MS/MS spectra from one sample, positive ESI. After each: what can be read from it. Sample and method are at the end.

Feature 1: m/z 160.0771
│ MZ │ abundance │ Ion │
│ 160.075 │ 100 │ precursor │
│ 117.056 │ 19 │  │
│ 118.064 │ 10 │ C8H8N+ loss of C2H2O │
│ 95.049 │ 6 │ C6H7O+ loss of C4H3N │
│ 158.059 │ 5 │  │
│ 130.074 │ 4 │  │
│ 105.047 │ 4 │  │
│ 132.081 │ 4 │ C9H10N+ loss of CO │
│ 140.052 │ 3 │  │
│ 91.057 │ 3 │  │
│ 106.075 │ 2 │  │
│ 89.037 │ 2 │ C7H5+ loss of C3H5NO │
│ 142.066 │ 2 │ C10H8N+ loss of H2O │
│ 77.040 │ 2 │ C6H5+ loss of C4H5NO │
│ 115.053 │ 2 │ C9H7+ loss of CH3NO │
│ 116.054 │ 2 │  │
│ 144.048 │ 2 │  │
ID: C10H10NO+; most likely C10H9NO as [M+H]+. No structure assigned. Confidence 0.82. RT = 125 s.
Structure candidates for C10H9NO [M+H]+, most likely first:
- Hydroxymethylquinoline, Cc1cc(O)c2ccccc2n1, p=13%
- something else, p=87%

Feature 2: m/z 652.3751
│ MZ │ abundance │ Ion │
│ 314.171 │ 100 │  │
│ 217.118 │ 31 │  │
│ 339.205 │ 24 │  │
│ 315.174 │ 18 │  │
│ 322.178 │ 17 │  │
│ 208.107 │ 14 │ C10H14N3O2+ │
│ 634.358 │ 10 │ C30H48N7O8+ loss of H2O │
│ 209.094 │ 7 │  │
│ 276.173 │ 6 │  │
│ 226.116 │ 6 │  │
│ 218.119 │ 5 │  │
│ 340.202 │ 5 │  │
│ 207.101 │ 5 │  │
│ 183.145 │ 5 │  │
│ 296.157 │ 4 │  │
│ 211.143 │ 4 │ C11H19N2O2+ │
│ 181.099 │ 4 │ C9H13N2O2+ │
│ 321.194 │ 4 │  │
ID: C30H50N7O9+; most likely C30H49N7O9 as [M+H]+. No structure assigned. Likely class: Polypeptides. Confidence 0.90. RT = 127 s.
Structure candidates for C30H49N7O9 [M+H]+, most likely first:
- CC(C)CC(NC(=O)C1CCCN1C(=O)C(N)CCC(N)=O)C(=O)N1CCCC1C(=O)N1CCCC1C(=O)NC(C(=O)O)C(C)O (in silico), p=13%
- something else, p=87%

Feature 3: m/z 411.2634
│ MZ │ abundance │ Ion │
│ 213.124 │ 100 │ C10H17N2O3+ loss of C10H18N2O2 │
│ 171.148 │ 12 │ C9H19N2O+ │
│ 214.126 │ 11 │  │
│ 116.072 │ 9 │ C5H10NO2+ │
│ 70.064 │ 4 │  │
│ 187.105 │ 4 │  │
│ 153.098 │ 4 │  │
│ 372.191 │ 3 │  │
│ 110.070 │ 3 │  │
│ 252.104 │ 3 │  │
│ 147.116 │ 3 │  │
│ 231.092 │ 3 │  │
│ 119.046 │ 2 │  │
│ 181.095 │ 2 │  │
│ 235.126 │ 2 │  │
│ 312.186 │ 2 │  │
│ 326.065 │ 2 │  │
│ 230.153 │ 2 │  │
ID: [M+H]+ of C20H34N4O5; probably CC(C)C(N)C(=O)NC(C(=O)N1CCCC1C(=O)N1CCCC1C(=O)O)C(C)C or a near isomer. Likely class: Polypeptides. Confidence 0.74. RT = 129 s.
Structure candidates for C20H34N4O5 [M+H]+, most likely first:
- CC(C)C(N)C(=O)NC(C(=O)N1CCCC1C(=O)N1CCCC1C(=O)O)C(C)C, p=74%
- something else, p=26%

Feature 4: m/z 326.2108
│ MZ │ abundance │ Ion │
│ 183.149 │ 100 │ C10H19N2O+ loss of C6H9NO3 │
│ 229.157 │ 91 │  │
│ 213.125 │ 50 │ C10H17N2O3+ loss of C6H11NO │
│ 86.096 │ 44 │ C5H12N+ │
│ 116.073 │ 43 │  │
│ 70.065 │ 37 │ C4H8N+ │
│ 185.161 │ 25 │  │
│ 208.105 │ 25 │  │
│ 181.095 │ 24 │ C9H13N2O2+ loss of C7H15NO2 │
│ 215.137 │ 22 │ C10H19N2O3+ loss of C6H9NO │
│ 72.082 │ 21 │ C4H10N+ │
│ 190.026 │ 20 │  │
│ 172.043 │ 19 │  │
│ 146.021 │ 15 │ C3H4N3O4+ loss of C13H24 │
│ 184.148 │ 14 │  │
│ 322.176 │ 13 │  │
│ 230.166 │ 11 │ C14H20N3+ loss of C2H8O4 │
│ 87.094 │ 11 │  │
ID: C16H28N3O4+; most likely C16H27N3O4 as [M+H]+. No structure assigned. This scan alone may not settle the call. Confidence 0.70. RT = 131 s.
Structure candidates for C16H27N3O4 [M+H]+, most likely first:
- Ile-Pro-Pro, CCC(C)C(N)C(=O)N1CCCC1C(=O)N1CCCC1C(=O)O, p=25%
- Leu-Pro-Pro, CC(C)CC(N)C(=O)N1CCCC1C(=O)N1CCCC1C(=O)O, p=24%
- something else, p=51%

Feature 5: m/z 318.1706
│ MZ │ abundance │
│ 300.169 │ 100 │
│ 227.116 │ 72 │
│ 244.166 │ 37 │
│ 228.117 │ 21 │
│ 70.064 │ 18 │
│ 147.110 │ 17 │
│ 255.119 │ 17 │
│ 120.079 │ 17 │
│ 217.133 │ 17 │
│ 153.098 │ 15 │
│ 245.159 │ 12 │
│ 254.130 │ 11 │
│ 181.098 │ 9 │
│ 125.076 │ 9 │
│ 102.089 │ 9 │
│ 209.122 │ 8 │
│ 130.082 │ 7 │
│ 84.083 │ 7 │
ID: Ion formula probably C18H24NO4+. This scan alone may not settle the call. Some main peaks are unassigned, so the spectrum may be mixed. RT = 133 s

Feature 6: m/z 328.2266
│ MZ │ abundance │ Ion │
│ 229.154 │ 100 │ C11H21N2O3+ loss of C5H9NO │
│ 215.138 │ 56 │ C10H19N2O3+ loss of C6H11NO │
│ 213.124 │ 33 │ C10H17N2O3+ loss of C6H13NO │
│ 86.097 │ 31 │ C5H12N+ │
│ 230.158 │ 28 │  │
│ 70.067 │ 27 │  │
│ 183.150 │ 25 │ C10H19N2O+ loss of C6H11NO3 │
│ 172.045 │ 15 │  │
│ 208.108 │ 12 │  │
│ 179.119 │ 12 │ C10H15N2O+ loss of C6H15NO3 │
│ 185.161 │ 11 │  │
│ 211.144 │ 10 │ C11H19N2O2+ loss of C5H11NO2 │
│ 116.072 │ 8 │ C5H10NO2+ │
│ 209.122 │ 7 │  │
│ 322.173 │ 7 │  │
│ 235.092 │ 7 │  │
│ 84.081 │ 7 │ C5H10N+ │
│ 173.122 │ 6 │  │
ID: Ion formula probably C16H30N3O4+. This scan alone may not settle the call. Confidence 0.85. RT = 133 s.
Structure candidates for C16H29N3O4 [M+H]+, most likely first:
- Diprotin B, CC(C)CC(NC(=O)C1CCCN1C(=O)C(N)C(C)C)C(=O)O, p=16%
- CCC(C)C(NC(=O)C1CCCN1C(=O)C(N)C(C)C)C(=O)O, p=16%
- Ile-Pro-Val, CCC(C)C(N)C(=O)N1CCCC1C(=O)NC(C(=O)O)C(C)C, p=7%
- something else, p=61%

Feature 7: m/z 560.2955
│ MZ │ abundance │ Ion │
│ 217.120 │ 100 │  │
│ 245.110 │ 89 │  │
│ 231.097 │ 51 │ C9H15N2O5+ │
│ 203.105 │ 29 │  │
│ 229.156 │ 24 │  │
│ 169.101 │ 21 │ C13H13+ │
│ 246.116 │ 17 │  │
│ 263.144 │ 14 │ C19H19O+ │
│ 199.111 │ 13 │ C14H15O+ │
│ 141.104 │ 13 │ C7H13N2O+ │
│ 213.096 │ 13 │ C7H17O7+ │
│ 218.120 │ 12 │  │
│ 70.068 │ 11 │  │
│ 183.146 │ 11 │  │
│ 316.168 │ 11 │  │
│ 166.051 │ 10 │ C8H8NO3+ │
│ 361.194 │ 10 │  │
│ 187.085 │ 9 │  │
ID: C24H42N5O10+; most likely C24H41N5O10 as [M+H]+. No structure assigned. This scan alone may not settle the call. Confidence 0.92. RT = 133 s.
Structure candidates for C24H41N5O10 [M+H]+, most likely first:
- CCC(C)C(NC(=O)C(CCC(=O)O)NC(=O)C(N)C(C)O)C(=O)N1CCCC1C(=O)NC(C(=O)O)C(C)O (in silico), p=11%
- CC(C)CC(NC(=O)C(CCC(=O)O)NC(=O)C(N)C(C)O)C(=O)N1CCCC1C(=O)NC(C(=O)O)C(C)O (in silico), p=7%
- something else, p=82%

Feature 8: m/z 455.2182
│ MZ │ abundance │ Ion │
│ 181.096 │ 100 │ C9H13N2O2+ │
│ 209.094 │ 60 │  │
│ 183.116 │ 40 │ C14H15+ │
│ 229.122 │ 29 │ C15H17O2+ │
│ 102.057 │ 22 │ C4H8NO2+ │
│ 245.133 │ 18 │  │
│ 210.098 │ 17 │  │
│ 118.088 │ 16 │  │
│ 191.083 │ 13 │  │
│ 227.102 │ 12 │ C10H15N2O4+ │
│ 309.142 │ 11 │  │
│ 338.140 │ 11 │  │
│ 198.121 │ 10 │  │
│ 70.068 │ 10 │  │
│ 308.156 │ 10 │  │
│ 217.031 │ 9 │  │
│ 175.114 │ 9 │  │
│ 418.233 │ 9 │  │
ID: C20H31N4O8+; most likely C20H30N4O8 as [M+H]+. No structure assigned. This scan alone may not settle the call. Confidence 0.84. RT = 133 s.
Structure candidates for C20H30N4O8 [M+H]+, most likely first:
- CC(C)C(NC(=O)C1CCCN1C(=O)C(CCC(=O)O)NC(=O)C1CCC(=O)N1)C(=O)O (in silico), p=18%
- something else, p=82%

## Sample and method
Sample origin: Pseudomonas aeruginosa
MS platform: microTOF LC
Preparation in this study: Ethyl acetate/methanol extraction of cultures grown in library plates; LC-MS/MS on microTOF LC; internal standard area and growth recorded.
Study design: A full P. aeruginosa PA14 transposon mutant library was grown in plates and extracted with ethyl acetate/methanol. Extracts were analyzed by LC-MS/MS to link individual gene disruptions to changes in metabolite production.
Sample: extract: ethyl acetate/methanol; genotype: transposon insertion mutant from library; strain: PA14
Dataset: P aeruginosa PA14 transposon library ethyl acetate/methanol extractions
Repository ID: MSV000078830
